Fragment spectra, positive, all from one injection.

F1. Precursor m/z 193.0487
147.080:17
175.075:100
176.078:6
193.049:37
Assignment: The ion is C10H9O4+. A better scan would help confirm this. Much of the strong signal is not assigned to this ion. RT = 488 s

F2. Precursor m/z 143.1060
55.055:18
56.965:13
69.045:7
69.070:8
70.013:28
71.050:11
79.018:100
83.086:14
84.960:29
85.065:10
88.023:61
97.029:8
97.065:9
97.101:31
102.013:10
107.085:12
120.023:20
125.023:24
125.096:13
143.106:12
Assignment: C8H15O2+; most likely C8H14O2 as [M+H]+. No structure assigned. Much of the strong signal is not assigned to this ion. RT = 489 s

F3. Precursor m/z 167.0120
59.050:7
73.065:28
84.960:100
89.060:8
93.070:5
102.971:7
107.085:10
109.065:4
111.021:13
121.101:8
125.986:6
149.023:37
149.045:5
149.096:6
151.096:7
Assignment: Reads as inorganic or metal-containing ion. A better scan would help confirm this. Estimated probability 0.77. RT = 489 s

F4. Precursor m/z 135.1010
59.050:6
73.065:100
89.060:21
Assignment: [M+H]+ of C6H14O3, probably 2-(2-Ethoxyethoxy)ethanol, CCOCCOCCO. Likely class: Organooxygen compounds. Estimated probability 0.80. RT = 490 s.
Peak formulas, by exact mass: m/z 89.060 C4H9O2+ loss of C2H6O; m/z 73.065 C4H9O+ loss of C2H6O2; m/z 59.050 C3H7O+ loss of C3H8O2
Candidates for C6H14O3 [M+H]+, with the chance of each: 80% 2-(2-Ethoxyethoxy)ethanol, CCOCCOCCO; 20% other

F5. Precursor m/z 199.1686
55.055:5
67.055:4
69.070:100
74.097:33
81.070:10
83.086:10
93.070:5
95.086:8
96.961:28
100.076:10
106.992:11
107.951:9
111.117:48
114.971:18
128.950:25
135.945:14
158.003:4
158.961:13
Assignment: C12H23O2+; most likely C12H22O2 as [M+H]+. No structure assigned. Estimated probability 0.87. RT = 491 s.
Peak formulas, by exact mass: m/z 111.117 C8H15+ loss of C4H8O2; m/z 95.086 C7H11+; m/z 93.070 C7H9+; m/z 83.086 C6H11+; m/z 81.070 C6H9+; m/z 69.070 C5H9+; m/z 67.055 C5H7+; m/z 55.055 C4H7+

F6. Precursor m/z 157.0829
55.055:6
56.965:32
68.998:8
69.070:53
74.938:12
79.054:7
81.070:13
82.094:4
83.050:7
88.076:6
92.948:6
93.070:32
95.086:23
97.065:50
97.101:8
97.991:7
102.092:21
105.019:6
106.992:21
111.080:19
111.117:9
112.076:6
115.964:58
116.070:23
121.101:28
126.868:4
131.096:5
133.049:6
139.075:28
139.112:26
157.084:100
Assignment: Ion formula probably C6H14NaO3+. A better scan would help confirm this. Much of the strong signal is not assigned to this ion. RT = 491 s

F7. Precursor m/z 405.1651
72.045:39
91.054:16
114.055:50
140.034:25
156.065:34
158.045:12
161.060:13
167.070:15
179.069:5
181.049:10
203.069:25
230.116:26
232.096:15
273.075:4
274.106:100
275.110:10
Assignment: Ion formula probably C20H30KO6+. Another ion of the same compound would help confirm this. Much of the strong signal is not assigned to this ion. RT = 491 s

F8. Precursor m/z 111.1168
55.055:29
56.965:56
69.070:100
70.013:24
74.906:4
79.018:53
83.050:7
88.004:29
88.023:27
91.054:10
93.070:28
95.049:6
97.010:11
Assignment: The ion is C8H15+. A better scan would help confirm this. RT = 493 s

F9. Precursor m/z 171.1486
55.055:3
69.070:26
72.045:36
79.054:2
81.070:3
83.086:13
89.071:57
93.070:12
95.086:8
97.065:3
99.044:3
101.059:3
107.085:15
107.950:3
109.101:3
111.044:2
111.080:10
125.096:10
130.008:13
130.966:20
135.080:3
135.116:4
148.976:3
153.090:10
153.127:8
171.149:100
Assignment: Tentatively 3-Cyclohexyl-1,1-dimethylurea, CN(C)C(=O)NC1CCCCC1 or a related isomer (C9H18N2O, [M+H]+). Estimated probability 0.53. RT = 493 s.
Peak formulas, by exact mass: m/z 171.149 C9H19N2O+ precursor; m/z 125.096 C8H13O+ loss of CH6N2; m/z 111.080 C7H11O+ loss of C2H8N2; m/z 109.101 C8H13+ loss of CH6N2O; m/z 107.085 C8H11+ loss of CH8N2O; m/z 97.065 C6H9O+ loss of C3H10N2; m/z 95.086 C7H11+ loss of C2H8N2O; m/z 93.070 C7H9+ loss of C2H10N2O; m/z 89.071 C3H9N2O+ loss of C6H10; m/z 83.086 C6H11+ loss of C3H8N2O; m/z 81.070 C6H9+ loss of C3H10N2O; m/z 79.054 C6H7+ loss of C3H12N2O; m/z 72.045 C3H6NO+ loss of C6H13N; m/z 69.070 C5H9+; m/z 55.055 C4H7+
Candidates for C9H18N2O [M+H]+, with the chance of each: 40% 3-Cyclohexyl-1,1-dimethylurea, CN(C)C(=O)NC1CCCCC1; 60% other

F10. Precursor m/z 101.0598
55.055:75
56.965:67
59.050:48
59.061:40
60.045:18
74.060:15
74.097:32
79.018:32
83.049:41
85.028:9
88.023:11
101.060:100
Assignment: C5H9O2+; most likely C5H8O2 as [M+H]+. No structure assigned. RT = 493 s

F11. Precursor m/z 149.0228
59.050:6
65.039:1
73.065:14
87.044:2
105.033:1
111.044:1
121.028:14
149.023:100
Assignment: The ion is C8H5O3+. RT = 494 s

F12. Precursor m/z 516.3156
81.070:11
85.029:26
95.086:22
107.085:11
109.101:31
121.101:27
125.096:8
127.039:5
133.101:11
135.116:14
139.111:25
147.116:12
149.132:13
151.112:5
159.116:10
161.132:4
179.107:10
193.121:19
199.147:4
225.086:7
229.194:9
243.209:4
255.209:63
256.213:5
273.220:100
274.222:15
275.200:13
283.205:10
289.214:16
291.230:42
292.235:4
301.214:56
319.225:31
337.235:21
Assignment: C26H46NO9+; most likely C26H42O9 as [M+NH4]+. No structure assigned. Estimated probability 0.83. RT = 494 s.
Peak formulas, by exact mass: m/z 337.235 C20H33O4+; m/z 319.225 C20H31O3+; m/z 291.230 C19H31O2+; m/z 283.205 C20H27O+; m/z 275.200 C18H27O2+; m/z 273.220 C19H29O+; m/z 255.209 C19H27+; m/z 243.209 C18H27+; m/z 229.194 C17H25+; m/z 199.147 C15H19+; m/z 179.107 C11H15O2+; m/z 161.132 C12H17+; m/z 159.116 C12H15+; m/z 151.112 C10H15O+; m/z 149.132 C11H17+; m/z 147.116 C11H15+; m/z 139.111 C9H15O+; m/z 135.116 C10H15+; m/z 133.101 C10H13+; m/z 127.039 C6H7O3+; m/z 125.096 C8H13O+; m/z 121.101 C9H13+; m/z 109.101 C8H13+; m/z 107.085 C8H11+; m/z 95.086 C7H11+; m/z 85.029 C4H5O2+; m/z 81.070 C6H9+
Candidates for C26H42O9 [M+NH4]+, with the chance of each: 31% andrographatoside, C=C1CCC2C(C)(C(=O)OC3OC(CO)C(O)C(O)C3O)CCCC2(C)C1CCC(=CCO)CO; 10% CC1(CCOC2OC(CO)C(O)C(O)C2O)CCC2C(C=O)(CC3C(C)(C(=O)O)CCCC23C)C1; 5% CC1CCC2(C)C(C(=O)OC3OC(CO)C(O)C(O)C3O)=CCCC2C1(C)CCC(=CCO)CO; 54% other

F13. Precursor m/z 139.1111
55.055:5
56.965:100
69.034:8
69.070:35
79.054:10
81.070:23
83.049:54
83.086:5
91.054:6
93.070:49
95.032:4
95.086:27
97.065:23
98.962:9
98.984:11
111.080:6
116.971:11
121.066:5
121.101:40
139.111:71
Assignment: The ion is C9H15O+. Estimated probability 1.00. RT = 494 s.
Peak formulas, by exact mass: m/z 139.111 C9H15O+ precursor; m/z 121.101 C9H13+ loss of H2O; m/z 111.080 C7H11O+ loss of C2H4; m/z 97.065 C6H9O+ loss of C3H6; m/z 95.086 C7H11+ loss of C2H4O; m/z 93.070 C7H9+ loss of C2H6O; m/z 91.054 C7H7+ loss of C2H8O; m/z 83.086 C6H11+ loss of C3H4O; m/z 83.049 C5H7O+ loss of C4H8; m/z 81.070 C6H9+ loss of C3H6O; m/z 79.054 C6H7+ loss of C3H8O; m/z 69.070 C5H9+ loss of C4H6O; m/z 69.034 C4H5O+ loss of C5H10; m/z 55.055 C4H7+ loss of C5H8O

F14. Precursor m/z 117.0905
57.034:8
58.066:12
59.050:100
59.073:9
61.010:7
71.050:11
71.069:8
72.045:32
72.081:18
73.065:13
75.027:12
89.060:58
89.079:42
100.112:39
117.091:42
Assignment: Ion formula probably C6H13O2+. Estimated probability 0.76. RT = 497 s.
Peak formulas, by exact mass: m/z 117.091 C6H13O2+ precursor; m/z 89.060 C4H9O2+ loss of C2H4; m/z 73.065 C4H9O+ loss of C2H4O; m/z 71.050 C4H7O+ loss of C2H6O; m/z 59.050 C3H7O+ loss of C3H6O; m/z 57.034 C3H5O+ loss of C3H8O

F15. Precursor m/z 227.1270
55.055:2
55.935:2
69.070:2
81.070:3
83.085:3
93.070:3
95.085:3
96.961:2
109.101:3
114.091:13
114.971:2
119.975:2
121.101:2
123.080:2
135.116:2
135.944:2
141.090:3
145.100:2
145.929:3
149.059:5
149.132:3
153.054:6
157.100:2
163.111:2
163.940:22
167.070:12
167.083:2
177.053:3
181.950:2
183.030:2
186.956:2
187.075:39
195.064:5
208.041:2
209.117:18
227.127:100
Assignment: Ion formula probably C12H19O4+. RT = 497 s

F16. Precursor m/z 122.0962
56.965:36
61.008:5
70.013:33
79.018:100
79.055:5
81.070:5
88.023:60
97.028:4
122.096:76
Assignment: The ion is C8H12N+. A better scan would help confirm this. Much of the strong signal is not assigned to this ion. RT = 498 s

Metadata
Organisms in the study include: Bacteria, Fungi
Acquired on: Q Exactive Plus
Setting: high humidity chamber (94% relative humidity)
Material: building material coupon swab
Data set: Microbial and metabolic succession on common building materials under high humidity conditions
Tags: metabolomics, built environment
Repository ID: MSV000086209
